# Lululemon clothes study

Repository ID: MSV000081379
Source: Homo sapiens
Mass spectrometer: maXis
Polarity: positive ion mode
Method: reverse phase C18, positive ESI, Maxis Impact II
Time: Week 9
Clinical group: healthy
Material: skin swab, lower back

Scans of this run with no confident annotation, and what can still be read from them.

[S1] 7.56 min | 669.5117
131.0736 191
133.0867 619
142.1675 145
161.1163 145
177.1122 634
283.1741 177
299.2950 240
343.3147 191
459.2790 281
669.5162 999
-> Tentative composition C35H73O11+. A better scan would help confirm this.

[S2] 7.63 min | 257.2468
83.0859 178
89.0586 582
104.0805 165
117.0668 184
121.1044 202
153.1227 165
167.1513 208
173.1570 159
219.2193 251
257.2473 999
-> Likely formula C16H32O2 ([M+H]+, ion C16H33O2+). Some main peaks are unassigned, so the spectrum may be mixed.

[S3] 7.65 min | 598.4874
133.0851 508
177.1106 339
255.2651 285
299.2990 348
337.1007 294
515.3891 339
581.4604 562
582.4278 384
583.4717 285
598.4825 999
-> Losses from the precursor: NH3 to 581.4604. Tentative composition C31H68NO9+. A better scan would help confirm this. Some main peaks are unassigned, so the spectrum may be mixed.

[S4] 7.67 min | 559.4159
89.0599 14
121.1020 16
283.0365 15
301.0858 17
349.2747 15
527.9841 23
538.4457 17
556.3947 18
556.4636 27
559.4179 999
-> Composition C29H60NaO8+; not identified further. This ion alone may not settle the call.

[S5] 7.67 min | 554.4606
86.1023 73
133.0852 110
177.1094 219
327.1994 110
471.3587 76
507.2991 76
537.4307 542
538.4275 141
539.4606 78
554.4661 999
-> Losses from the precursor: NH3 to 537.4307. Composition C29H64NO8+; not identified further. This ion alone may not settle the call.

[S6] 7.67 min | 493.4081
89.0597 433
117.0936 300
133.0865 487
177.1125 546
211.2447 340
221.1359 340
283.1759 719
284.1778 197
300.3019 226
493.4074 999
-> Tentative composition C27H57O7+.

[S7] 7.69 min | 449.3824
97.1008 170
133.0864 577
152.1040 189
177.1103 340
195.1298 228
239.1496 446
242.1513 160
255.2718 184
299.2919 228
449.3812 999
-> Likely formula C25H52O6 ([M+H]+, ion C25H53O6+). A better scan would help confirm this.
Ranked candidates for C25H52O6 [M+H]+: CCCCCCCCCCCCCCCOCCOCCOCCOCCOCCO: 0.31; CCCCCCCCOCCOCCOCCOCCOCCOCCCCCCC: 0.06; CCCCCCCCCCOCCOCCOCCOCCOCCOCCCCC: 0.04; not listed: 0.59

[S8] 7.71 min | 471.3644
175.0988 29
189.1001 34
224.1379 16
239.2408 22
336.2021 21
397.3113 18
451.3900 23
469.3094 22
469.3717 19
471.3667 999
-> Tentative composition C25H52NaO6+. This ion alone may not settle the call.

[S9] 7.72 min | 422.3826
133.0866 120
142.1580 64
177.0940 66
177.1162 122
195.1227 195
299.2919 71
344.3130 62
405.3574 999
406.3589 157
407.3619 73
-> Losses from the precursor: NH3 to 405.3574. [M+NH4]+ of C23H48O5; a weak lead is 2-[2-[2-(2-pentadecoxyethoxy)ethoxy]ethoxy]ethanol, CCCCCCCCCCCCCCCOCCOCCOCCOCCO or something close to it. Likely class: Organooxygen compounds.
Ranked candidates for C23H48O5 [M+NH4]+: 2-[2-[2-(2-pentadecoxyethoxy)ethoxy]ethoxy]ethanol, CCCCCCCCCCCCCCCOCCOCCOCCOCCO: 0.61; not listed: 0.39

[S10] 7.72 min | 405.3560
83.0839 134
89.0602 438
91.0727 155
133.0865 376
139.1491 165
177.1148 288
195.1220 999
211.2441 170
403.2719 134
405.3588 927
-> Likely formula C23H48O5 ([M+H]+, ion C23H49O5+). A better scan would help confirm this.
Ranked candidates for C23H48O5 [M+H]+: 2-[2-[2-(2-pentadecoxyethoxy)ethoxy]ethoxy]ethanol, CCCCCCCCCCCCCCCOCCOCCOCCOCCO: 0.28; 1-[2-[2-[2-(2-pentoxyethoxy)ethoxy]ethoxy]ethoxy]decane, CCCCCCCCCCOCCOCCOCCOCCOCCCCC: 0.05; 1-[2-[2-[2-(2-heptoxyethoxy)ethoxy]ethoxy]ethoxy]octane, CCCCCCCCOCCOCCOCCOCCOCCCCCCC: 0.03; not listed: 0.64

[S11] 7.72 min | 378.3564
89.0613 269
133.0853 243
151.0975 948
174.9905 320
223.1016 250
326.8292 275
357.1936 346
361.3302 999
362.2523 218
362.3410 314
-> Losses from the precursor: NH3 to 361.3302. Composition C21H48NO4+; not identified further. A better scan would help confirm this.

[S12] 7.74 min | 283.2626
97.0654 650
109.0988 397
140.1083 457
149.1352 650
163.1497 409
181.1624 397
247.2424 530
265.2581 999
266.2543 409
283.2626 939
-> Losses from the precursor: 2 H2O to 247.2424. Tentative composition C18H35O2+. Some main peaks are unassigned, so the spectrum may be mixed.

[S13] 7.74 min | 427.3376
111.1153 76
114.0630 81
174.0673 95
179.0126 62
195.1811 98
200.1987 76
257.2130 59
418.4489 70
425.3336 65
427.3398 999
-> Tentative composition C23H48NaO5+. This ion alone may not settle the call.

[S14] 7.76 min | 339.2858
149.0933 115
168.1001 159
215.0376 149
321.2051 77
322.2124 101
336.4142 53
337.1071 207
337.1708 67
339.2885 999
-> Composition C19H40NaO3+; not identified further. This ion alone may not settle the call.

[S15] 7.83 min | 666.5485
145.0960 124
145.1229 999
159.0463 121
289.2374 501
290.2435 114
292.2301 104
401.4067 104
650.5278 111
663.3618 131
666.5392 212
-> Tentative composition C36H76NO9+. This ion alone may not settle the call.

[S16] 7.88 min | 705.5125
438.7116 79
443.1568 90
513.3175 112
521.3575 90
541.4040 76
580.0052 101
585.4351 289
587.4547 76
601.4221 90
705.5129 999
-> Tentative composition C36H74NaO11+. This ion alone may not settle the call.

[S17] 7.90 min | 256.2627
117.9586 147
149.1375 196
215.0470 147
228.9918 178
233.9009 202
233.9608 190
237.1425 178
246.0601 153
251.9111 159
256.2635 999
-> Tentative composition C16H34NO+. A better scan would help confirm this. Some main peaks are unassigned, so the spectrum may be mixed.

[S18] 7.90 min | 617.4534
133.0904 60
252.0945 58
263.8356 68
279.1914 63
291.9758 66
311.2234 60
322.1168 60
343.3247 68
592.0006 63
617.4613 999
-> Tentative composition C32H66NaO9+. This ion alone may not settle the call.

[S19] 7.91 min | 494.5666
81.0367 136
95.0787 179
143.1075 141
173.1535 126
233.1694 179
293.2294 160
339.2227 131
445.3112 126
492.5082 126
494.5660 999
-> Tentative composition C34H72N+. A better scan would help confirm this. Some main peaks are unassigned, so the spectrum may be mixed.

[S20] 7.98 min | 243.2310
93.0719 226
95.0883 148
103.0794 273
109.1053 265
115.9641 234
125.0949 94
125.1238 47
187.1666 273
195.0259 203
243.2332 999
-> Tentative composition C15H31O2+.

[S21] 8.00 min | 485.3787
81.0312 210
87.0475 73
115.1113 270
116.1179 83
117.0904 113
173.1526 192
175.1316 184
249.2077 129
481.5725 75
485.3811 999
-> Fragments with one fitting formula: 116.1179 C5H14N3+.

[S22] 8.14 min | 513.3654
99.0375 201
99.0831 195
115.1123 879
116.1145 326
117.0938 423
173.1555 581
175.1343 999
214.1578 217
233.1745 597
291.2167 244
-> No annotation.

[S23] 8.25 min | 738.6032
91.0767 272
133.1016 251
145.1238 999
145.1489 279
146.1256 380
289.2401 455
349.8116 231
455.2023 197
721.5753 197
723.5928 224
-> Losses from the precursor: NH3 to 721.5753. Fragments with one fitting formula: 91.0767 C4H11O2+.

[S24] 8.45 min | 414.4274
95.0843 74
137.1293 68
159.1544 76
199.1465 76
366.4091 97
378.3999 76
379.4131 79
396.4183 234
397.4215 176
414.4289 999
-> Losses from the precursor: H2O to 396.4183. Tentative composition C26H56NO2+. A better scan would help confirm this.

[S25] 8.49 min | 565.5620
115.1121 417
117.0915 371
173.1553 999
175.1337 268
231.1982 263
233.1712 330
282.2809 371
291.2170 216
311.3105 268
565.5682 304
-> Composition C36H73N2O2+; not identified further. A better scan would help confirm this.

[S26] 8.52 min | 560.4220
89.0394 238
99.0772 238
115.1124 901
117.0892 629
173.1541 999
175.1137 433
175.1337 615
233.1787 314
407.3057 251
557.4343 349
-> No confident match or formula.

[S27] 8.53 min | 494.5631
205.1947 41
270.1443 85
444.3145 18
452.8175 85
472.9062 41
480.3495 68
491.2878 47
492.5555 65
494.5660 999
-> Tentative composition C34H72N+. A better scan would help confirm this.

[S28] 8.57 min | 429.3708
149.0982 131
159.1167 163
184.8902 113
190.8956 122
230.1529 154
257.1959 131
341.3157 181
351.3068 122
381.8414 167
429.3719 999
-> Tentative composition C29H49O2+. A better scan would help confirm this.

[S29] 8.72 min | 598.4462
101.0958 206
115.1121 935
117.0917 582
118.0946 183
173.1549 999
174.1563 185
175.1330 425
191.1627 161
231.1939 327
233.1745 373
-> Likely formula C30H60O10 ([M+NH4]+, ion C30H64NO10+).

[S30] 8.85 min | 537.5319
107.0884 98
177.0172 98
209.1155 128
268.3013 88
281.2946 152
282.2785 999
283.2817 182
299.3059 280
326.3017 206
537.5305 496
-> [M+H]+ of C34H68N2O2; a weak lead is N-[2-(hexadecanoylamino)ethyl]hexadecanamide, CCCCCCCCCCCCCCCC(=O)NCCNC(=O)CCCCCCCCCCCCCCC or something close to it. Likely class: Fatty Acyls. A better scan would help confirm this.
Ranked candidates for C34H68N2O2 [M+H]+: N-[2-(hexadecanoylamino)ethyl]hexadecanamide, CCCCCCCCCCCCCCCC(=O)NCCNC(=O)CCCCCCCCCCCCCCC: 0.59; not listed: 0.41

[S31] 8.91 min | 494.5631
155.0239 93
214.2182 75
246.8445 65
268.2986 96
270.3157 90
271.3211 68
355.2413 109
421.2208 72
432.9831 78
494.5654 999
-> Tentative composition C34H72N+. A better scan would help confirm this.

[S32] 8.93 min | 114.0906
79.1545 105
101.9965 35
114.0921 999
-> Composition C6H12NO+; not identified further. A better scan would help confirm this.

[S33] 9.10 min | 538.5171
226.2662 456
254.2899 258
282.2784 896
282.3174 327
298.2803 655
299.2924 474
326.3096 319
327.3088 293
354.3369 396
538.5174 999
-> Tentative composition C34H68NO3+.

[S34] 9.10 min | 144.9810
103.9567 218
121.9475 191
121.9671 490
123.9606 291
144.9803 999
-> Likely inorganic or metal-containing ion.
